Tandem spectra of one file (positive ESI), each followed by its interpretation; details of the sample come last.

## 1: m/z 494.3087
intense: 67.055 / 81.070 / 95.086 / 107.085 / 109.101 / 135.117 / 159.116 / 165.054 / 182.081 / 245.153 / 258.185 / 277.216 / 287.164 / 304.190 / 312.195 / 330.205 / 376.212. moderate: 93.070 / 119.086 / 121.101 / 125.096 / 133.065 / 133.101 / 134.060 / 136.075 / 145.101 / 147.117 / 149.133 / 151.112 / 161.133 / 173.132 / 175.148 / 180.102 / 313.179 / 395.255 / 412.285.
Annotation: C27H44NO7+; most likely C27H43NO7 as [M+H]+. No structure assigned. This scan alone may not settle the call. Eluted at 3.6 min.
Annotated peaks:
  412.285: C26H38NO3+ (CH6O4 lost)
  376.212: C21H30NO5+
  330.205: C20H28NO3+
  312.195: C17H28O5+•
  304.190: C18H26NO3+
  287.164: C18H23O3+
  277.216: C18H29O2+
  258.185: C17H24NO+
  245.153: C16H21O2+
  182.081: C9H12NO3+
  180.102: C10H14NO2+
  175.148: C13H19+
  173.132: C13H17+
  165.054: C9H9O3+
  161.133: C12H17+
  159.116: C12H15+
  151.112: C10H15O+
  149.133: C11H17+
  147.117: C11H15+
  145.101: C11H13+
  136.075: C8H10NO+
  135.117: C10H15+
  134.060: C8H8NO+
  133.065: C9H9O+
  125.096: C8H13O+
  119.086: C9H11+
  109.101: C8H13+
  107.085: C8H11+
  95.086: C7H11+
  93.070: C7H9+
  81.070: C6H9+
  67.055: C5H7+

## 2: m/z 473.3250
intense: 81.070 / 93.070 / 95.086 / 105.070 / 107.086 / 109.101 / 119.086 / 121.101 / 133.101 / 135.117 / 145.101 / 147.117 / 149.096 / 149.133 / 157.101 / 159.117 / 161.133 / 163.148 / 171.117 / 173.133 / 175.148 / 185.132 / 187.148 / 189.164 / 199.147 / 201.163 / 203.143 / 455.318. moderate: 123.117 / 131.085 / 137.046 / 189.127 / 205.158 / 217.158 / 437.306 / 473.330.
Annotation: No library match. Formula: undetermined. Mass differences fit 2 H2O to 437.306. Small ions: 173.133 C13H17+, 171.117 C13H15+, 163.148 C12H19+, 161.133 C12H17+, 159.117 C12H15+, 157.101 C12H13+, 149.133 C11H17+, 147.117 C11H15+, 145.101 C11H13+, 135.117 C10H15+, 131.085 C10H11+, 123.117 C9H15+, 119.086 C9H11+, 109.101 C8H13+, 107.086 C8H11+, 105.070 C8H9+, 95.086 C7H11+, 93.070 C7H9+, 81.070 C6H9+. Eluted at 3.7 min.

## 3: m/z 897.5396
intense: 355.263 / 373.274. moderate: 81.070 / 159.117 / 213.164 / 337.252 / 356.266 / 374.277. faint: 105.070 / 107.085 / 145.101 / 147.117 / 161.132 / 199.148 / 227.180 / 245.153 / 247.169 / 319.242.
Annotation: Tentative composition C48H78N2NaO12+. Another ion of the same compound would help confirm this. Eluted at 3.7 min.
Annotated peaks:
  373.274: C24H37O3+
  355.263: C24H35O2+
  319.242: C24H31+
  245.153: C16H21O2+
  213.164: C16H21+
  161.132: C12H17+
  159.117: C12H15+
  145.101: C11H13+
  81.070: C6H9+

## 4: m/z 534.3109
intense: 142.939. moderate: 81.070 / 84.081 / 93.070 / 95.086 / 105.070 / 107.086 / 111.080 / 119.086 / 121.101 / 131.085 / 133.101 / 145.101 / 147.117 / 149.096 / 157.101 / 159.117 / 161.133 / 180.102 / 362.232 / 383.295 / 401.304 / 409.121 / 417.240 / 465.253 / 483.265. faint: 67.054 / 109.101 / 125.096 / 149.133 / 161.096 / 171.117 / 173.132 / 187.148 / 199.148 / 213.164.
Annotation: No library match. Formula: undetermined. Small ions: 161.133 C12H17+, 159.117 C12H15+, 157.101 C12H13+, 147.117 C11H15+, 145.101 C11H13+, 131.085 C10H11+, 119.086 C9H11+, 107.086 C8H11+, 105.070 C8H9+, 95.086 C7H11+, 93.070 C7H9+, 84.081 C5H10N+, 81.070 C6H9+. Eluted at 3.8 min.

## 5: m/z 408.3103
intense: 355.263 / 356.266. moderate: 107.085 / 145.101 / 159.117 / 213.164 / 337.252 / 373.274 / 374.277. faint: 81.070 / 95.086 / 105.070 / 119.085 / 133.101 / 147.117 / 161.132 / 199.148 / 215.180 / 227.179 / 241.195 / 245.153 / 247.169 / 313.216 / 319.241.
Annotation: Tentatively 7alpha-hydroxy-3-oxo-5beta-cholan-24-oate, CC(CCC(=O)O)C1CCC2C3C(O)CC4CC(=O)CCC4(C)C3CCC12C or a related isomer (C24H38O4, [M+NH4]+). Eluted at 3.6 min.
Annotated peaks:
  373.274: C24H37O3+ (H2O + NH3 lost)
  355.263: C24H35O2+ (2 H2O + NH3 lost)
  337.252: C24H33O+ (H9NO3 lost)
  319.241: C24H31+ (H11NO4 lost)
  213.164: C16H21+
  199.148: C15H19+
  159.117: C12H15+
  147.117: C11H15+
  145.101: C11H13+
  119.085: C9H11+
  107.085: C8H11+
  95.086: C7H11+
  81.070: C6H9+
Structure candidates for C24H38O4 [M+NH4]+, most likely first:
  Apocholic acid, CC(CCC(=O)O)C1CCC2=C3CCC4CC(O)CCC4(C)C3CC(O)C21C, p=30%
  7alpha-hydroxy-3-oxo-5beta-cholan-24-oate, CC(CCC(=O)O)C1CCC2C3C(O)CC4CC(=O)CCC4(C)C3CCC12C, p=12%
  not listed, p=58%

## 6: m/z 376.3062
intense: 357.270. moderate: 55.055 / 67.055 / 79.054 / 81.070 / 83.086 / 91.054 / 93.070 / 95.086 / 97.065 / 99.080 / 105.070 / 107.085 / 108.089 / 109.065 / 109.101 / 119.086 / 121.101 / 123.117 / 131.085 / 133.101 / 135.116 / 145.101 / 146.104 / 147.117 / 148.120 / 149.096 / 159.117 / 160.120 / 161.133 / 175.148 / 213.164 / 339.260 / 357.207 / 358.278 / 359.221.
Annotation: Tentative composition C20H42NO5+. This scan alone may not settle the call. Eluted at 3.8 min.
Annotated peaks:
  175.148: C13H19+
  161.133: C12H17+
  159.117: C12H15+
  149.096: C10H13O+
  147.117: C11H15+
  145.101: C11H13+
  135.116: C10H15+
  131.085: C10H11+
  123.117: C9H15+
  119.086: C9H11+
  109.101: C8H13+
  109.065: C7H9O+
  107.085: C8H11+
  105.070: C8H9+
  99.080: C6H11O+
  97.065: C6H9O+
  95.086: C7H11+
  93.070: C7H9+
  91.054: C7H7+
  83.086: C6H11+
  81.070: C6H9+
  79.054: C6H7+
  67.055: C5H7+
  55.055: C4H7+

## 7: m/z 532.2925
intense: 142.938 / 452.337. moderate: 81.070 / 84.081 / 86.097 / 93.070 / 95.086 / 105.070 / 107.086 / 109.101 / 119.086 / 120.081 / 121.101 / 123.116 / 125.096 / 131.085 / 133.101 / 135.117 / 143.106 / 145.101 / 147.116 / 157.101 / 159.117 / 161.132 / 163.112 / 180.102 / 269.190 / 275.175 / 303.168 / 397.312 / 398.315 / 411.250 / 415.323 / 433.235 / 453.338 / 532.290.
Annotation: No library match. Formula: undetermined. Mass differences fit SO3 to 452.337. Small ions: 163.112 C11H15O+, 161.132 C12H17+, 159.117 C12H15+, 157.101 C12H13+, 147.116 C11H15+, 145.101 C11H13+, 135.117 C10H15+, 131.085 C10H11+, 123.116 C9H15+, 120.081 C8H10N+, 119.086 C9H11+, 109.101 C8H13+, 107.086 C8H11+, 105.070 C8H9+, 95.086 C7H11+, 93.070 C7H9+, 86.097 C5H12N+, 84.081 C5H10N+, 81.070 C6H9+. Eluted at 3.6 min.

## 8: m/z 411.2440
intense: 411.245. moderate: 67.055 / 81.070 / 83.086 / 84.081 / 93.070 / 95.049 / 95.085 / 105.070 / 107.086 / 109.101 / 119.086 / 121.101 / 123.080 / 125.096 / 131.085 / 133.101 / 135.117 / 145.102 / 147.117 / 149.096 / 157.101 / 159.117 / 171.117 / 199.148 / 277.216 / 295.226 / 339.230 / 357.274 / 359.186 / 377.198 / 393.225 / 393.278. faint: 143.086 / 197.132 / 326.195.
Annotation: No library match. Formula: undetermined. Small ions: 171.117 C13H15+, 159.117 C12H15+, 157.101 C12H13+, 147.117 C11H15+, 145.102 C11H13+, 143.086 C11H11+, 135.117 C10H15+, 131.085 C10H11+, 119.086 C9H11+, 109.101 C8H13+, 107.086 C8H11+, 105.070 C8H9+, 95.085 C7H11+, 95.049 C6H7O+, 93.070 C7H9+, 84.081 C5H10N+, 83.086 C6H11+, 81.070 C6H9+, 67.055 C5H7+. Commonly read as 84.081 (lysine or pipecolate immonium), though other structures fit. Eluted at 3.6 min.

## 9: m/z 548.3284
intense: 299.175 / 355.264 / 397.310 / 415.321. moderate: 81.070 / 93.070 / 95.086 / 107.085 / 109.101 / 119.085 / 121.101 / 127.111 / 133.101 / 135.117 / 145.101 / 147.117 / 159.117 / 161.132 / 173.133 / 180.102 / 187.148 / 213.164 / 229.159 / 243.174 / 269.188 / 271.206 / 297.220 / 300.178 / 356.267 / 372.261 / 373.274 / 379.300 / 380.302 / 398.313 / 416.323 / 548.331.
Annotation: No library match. Formula: undetermined. Small ions: 173.133 C13H17+, 161.132 C12H17+, 159.117 C12H15+, 147.117 C11H15+, 145.101 C11H13+, 135.117 C10H15+, 119.085 C9H11+, 109.101 C8H13+, 107.085 C8H11+, 95.086 C7H11+, 93.070 C7H9+, 81.070 C6H9+. Eluted at 3.6 min.

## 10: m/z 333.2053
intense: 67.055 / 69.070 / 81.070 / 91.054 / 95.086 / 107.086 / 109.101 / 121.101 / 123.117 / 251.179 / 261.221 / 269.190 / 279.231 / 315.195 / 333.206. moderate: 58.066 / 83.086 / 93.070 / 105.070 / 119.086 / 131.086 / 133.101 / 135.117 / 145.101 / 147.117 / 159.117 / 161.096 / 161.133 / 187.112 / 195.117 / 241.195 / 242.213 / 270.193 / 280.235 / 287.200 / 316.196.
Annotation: C20H29O4+; most likely C20H28O4 as [M+H]+. No structure assigned. Eluted at 3.8 min.
Annotated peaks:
  333.206: C20H29O4+ precursor
  315.195: C20H27O3+ (H2O lost)
  287.200: C19H27O2+ (CH2O2 lost)
  269.190: C19H25O+ (CH2O2 + H2O lost)
  261.221: C18H29O+ (C2O3 lost)
  251.179: C19H23+ (CH6O4 lost)
  241.195: C18H25+ (C2H4O4 lost)
  187.112: C13H15O+
  161.133: C12H17+
  161.096: C11H13O+
  159.117: C12H15+
  147.117: C11H15+
  145.101: C11H13+
  135.117: C10H15+
  131.086: C10H11+
  123.117: C9H15+
  119.086: C9H11+
  109.101: C8H13+
  107.086: C8H11+
  105.070: C8H9+
  95.086: C7H11+
  93.070: C7H9+
  91.054: C7H7+
  83.086: C6H11+
  81.070: C6H9+
  69.070: C5H9+
  67.055: C5H7+
Structure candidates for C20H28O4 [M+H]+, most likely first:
  Gibberellin A12, C=C1CC23CC1CCC2C1(C)CCCC(C)(C(=O)O)C1C3C(=O)O, p=9%
  pinusolidic acid, C=C1CCC2C(C)(C(=O)O)CCCC2(C)C1CCC1=CCOC1=O, p=3%
  not listed, p=88%

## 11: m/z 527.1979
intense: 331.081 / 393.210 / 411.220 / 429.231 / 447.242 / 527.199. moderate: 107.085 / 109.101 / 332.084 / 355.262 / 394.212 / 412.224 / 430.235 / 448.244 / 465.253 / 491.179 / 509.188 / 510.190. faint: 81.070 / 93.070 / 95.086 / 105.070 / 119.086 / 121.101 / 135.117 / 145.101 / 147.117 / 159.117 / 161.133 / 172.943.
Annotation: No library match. Formula: undetermined. Mass differences fit H2O to 509.188, SO3 to 447.242. Small ions: 109.101 C8H13+, 107.085 C8H11+. Eluted at 3.7 min.

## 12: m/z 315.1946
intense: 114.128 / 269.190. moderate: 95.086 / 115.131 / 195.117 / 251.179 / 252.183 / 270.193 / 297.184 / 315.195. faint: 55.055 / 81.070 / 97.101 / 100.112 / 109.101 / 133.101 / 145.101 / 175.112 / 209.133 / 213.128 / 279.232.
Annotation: The ion is C20H27O3+. Some main peaks are unassigned, so the spectrum may be mixed. Eluted at 3.8 min.

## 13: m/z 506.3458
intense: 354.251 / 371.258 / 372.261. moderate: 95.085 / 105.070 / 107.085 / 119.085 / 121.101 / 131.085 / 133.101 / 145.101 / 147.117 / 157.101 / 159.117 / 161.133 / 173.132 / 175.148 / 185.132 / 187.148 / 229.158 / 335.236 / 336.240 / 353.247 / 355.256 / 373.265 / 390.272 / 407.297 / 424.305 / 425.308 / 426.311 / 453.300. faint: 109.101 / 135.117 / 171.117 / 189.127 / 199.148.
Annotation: Tentative composition C29H48NO6+. This scan alone may not settle the call. Some main peaks are unassigned, so the spectrum may be mixed. Eluted at 3.6 min.

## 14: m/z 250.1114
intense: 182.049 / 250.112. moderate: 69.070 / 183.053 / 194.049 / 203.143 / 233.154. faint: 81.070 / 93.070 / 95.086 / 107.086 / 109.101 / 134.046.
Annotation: Tentatively N-(3-methylbut-2-enyl)-2-methylsulfanyl-7H-purin-6-amine, CSc1nc(NCC=C(C)C)c2[nH]cnc2n1 (C11H15N5S, [M+H]+). Eluted at 3.6 min.
Annotated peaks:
  250.112: C11H16N5S+ precursor
  194.049: C7H8N5S+ (C4H8 lost)
  182.049: C6H8N5S+ (C5H8 lost)
  95.086: C7H11+
  81.070: C6H9+
  69.070: C5H9+
Structure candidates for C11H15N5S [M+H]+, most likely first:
  N-(3-methylbut-2-enyl)-2-methylsulfanyl-7H-purin-6-amine, CSc1nc(NCC=C(C)C)c2[nH]cnc2n1, p=58%
  not listed, p=42%

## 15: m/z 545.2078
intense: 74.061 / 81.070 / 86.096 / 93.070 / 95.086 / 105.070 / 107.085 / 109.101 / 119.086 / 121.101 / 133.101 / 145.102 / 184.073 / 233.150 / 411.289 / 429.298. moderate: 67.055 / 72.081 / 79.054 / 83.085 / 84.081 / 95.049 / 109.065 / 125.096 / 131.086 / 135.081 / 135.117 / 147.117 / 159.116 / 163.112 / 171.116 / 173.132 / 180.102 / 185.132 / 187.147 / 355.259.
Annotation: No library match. Tentative formulas, best first: C34H29N2O5+, score 0.35. Small ions: 173.132 C13H17+, 171.116 C13H15+, 159.116 C12H15+, 147.117 C11H15+, 145.102 C11H13+, 135.117 C10H15+, 131.086 C10H11+, 119.086 C9H11+, 109.101 C8H13+, 109.065 C7H9O+, 107.085 C8H11+, 105.070 C8H9+, 95.086 C7H11+, 95.049 C6H7O+, 93.070 C7H9+, 86.096 C5H12N+, 84.081 C5H10N+, 83.085 C6H11+, 81.070 C6H9+, 79.054 C6H7+, 74.061 C3H8NO+, 72.081 C4H10N+, 67.055 C5H7+. Commonly read as 84.081 (lysine or pipecolate immonium), though other structures fit. Eluted at 3.8 min.

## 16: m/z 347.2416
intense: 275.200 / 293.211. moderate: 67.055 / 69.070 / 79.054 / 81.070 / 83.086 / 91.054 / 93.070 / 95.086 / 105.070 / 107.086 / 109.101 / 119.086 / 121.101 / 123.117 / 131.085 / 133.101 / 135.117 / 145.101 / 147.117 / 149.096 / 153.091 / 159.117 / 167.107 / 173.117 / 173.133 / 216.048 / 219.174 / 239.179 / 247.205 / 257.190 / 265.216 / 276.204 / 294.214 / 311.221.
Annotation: C18H35O6+; most likely C18H34O6 as [M+H]+. No structure assigned. Eluted at 3.7 min.
Annotated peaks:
  311.221: C18H31O4+ (2 H2O lost)
  293.211: C18H29O3+ (3 H2O lost)
  275.200: C18H27O2+ (H8O4 lost)
  265.216: C17H29O2+ (CH6O4 lost)
  257.190: C18H25O+ (H10O5 lost)
  247.205: C17H27O+
  219.174: C15H23O+
  173.133: C13H17+
  173.117: C9H17O3+
  167.107: C10H15O2+
  159.117: C12H15+
  153.091: C9H13O2+
  149.096: C10H13O+
  147.117: C11H15+
  145.101: C11H13+
  135.117: C10H15+
  131.085: C10H11+
  123.117: C9H15+
  119.086: C9H11+
  109.101: C8H13+
  107.086: C8H11+
  105.070: C8H9+
  95.086: C7H11+
  93.070: C7H9+
  91.054: C7H7+
  83.086: C6H11+
  81.070: C6H9+
  79.054: C6H7+
  69.070: C5H9+
  67.055: C5H7+
Structure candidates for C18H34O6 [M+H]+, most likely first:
  Phloionic acid, O=C(O)CCCCCCCC(O)C(O)CCCCCCCC(=O)O, p=30%
  not listed, p=70%

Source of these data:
Organism or sample type: Mus musculus
MS platform: Q Exactive
Preparation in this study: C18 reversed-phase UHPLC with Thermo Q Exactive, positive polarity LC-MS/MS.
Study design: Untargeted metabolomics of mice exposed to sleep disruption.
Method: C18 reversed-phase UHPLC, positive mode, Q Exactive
Treatment: sleep disruption (group not specified)
Strain: C57BL/6N
Study: ONR MouseStudy
MassIVE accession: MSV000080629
